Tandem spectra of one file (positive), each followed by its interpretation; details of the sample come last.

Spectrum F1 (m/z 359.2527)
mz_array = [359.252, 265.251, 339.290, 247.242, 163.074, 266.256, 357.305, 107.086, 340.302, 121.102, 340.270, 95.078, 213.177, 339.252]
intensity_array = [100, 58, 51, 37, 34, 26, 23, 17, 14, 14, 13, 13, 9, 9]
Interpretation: Best ion formula, uncertain: C21H36NaO3+. Another ion of the same compound would help confirm this. It comes off at 7.2 min.

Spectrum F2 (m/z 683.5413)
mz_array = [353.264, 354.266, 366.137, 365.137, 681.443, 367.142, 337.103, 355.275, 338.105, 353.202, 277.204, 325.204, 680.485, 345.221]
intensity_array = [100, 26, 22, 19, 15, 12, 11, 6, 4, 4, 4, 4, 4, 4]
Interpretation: Best ion formula, uncertain: C38H76NaO8+. Another ion of the same compound would help confirm this. It comes off at 7.2 min.

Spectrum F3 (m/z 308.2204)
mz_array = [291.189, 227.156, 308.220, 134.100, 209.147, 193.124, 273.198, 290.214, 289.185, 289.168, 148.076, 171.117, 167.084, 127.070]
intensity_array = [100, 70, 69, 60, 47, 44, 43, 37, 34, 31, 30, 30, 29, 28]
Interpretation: Best ion formula, uncertain: C18H30NO3+. This spectrum alone may not be enough to confirm it. It comes off at 5.0 min.

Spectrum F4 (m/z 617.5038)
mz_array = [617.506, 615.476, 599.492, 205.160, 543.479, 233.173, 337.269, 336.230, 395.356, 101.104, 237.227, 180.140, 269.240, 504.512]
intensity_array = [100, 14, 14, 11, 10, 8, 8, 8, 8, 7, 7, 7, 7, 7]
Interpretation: Best ion formula, uncertain: C34H69N2O7+. Another ion of the same compound would help confirm this. Confidence 0.59. It comes off at 9.2 min.
Peaks: 180.140 = C11H18NO+ | 205.160 = C14H21O+ | 233.173 = C12H25O4+ | 337.269 = C16H37N2O5+ | 395.356 = C25H47O3+ | 543.479 = C31H63N2O5+ loss of C3H6O2 | 617.506 = C34H69N2O7+ (precursor)

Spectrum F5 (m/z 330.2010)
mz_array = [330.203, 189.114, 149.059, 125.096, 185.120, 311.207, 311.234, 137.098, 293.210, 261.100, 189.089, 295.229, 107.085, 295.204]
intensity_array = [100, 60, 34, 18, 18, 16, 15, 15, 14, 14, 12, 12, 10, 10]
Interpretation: Small ions: 137.098 C9H13O+. It comes off at 5.0 min.

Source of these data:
Organism: Homo sapiens
Acquired on: maXis
Material: skin swab
Method: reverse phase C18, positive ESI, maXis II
Extract: 80% methanol
Treatment: decomposition of donor body outdoors
Clinical group: deceased
Title: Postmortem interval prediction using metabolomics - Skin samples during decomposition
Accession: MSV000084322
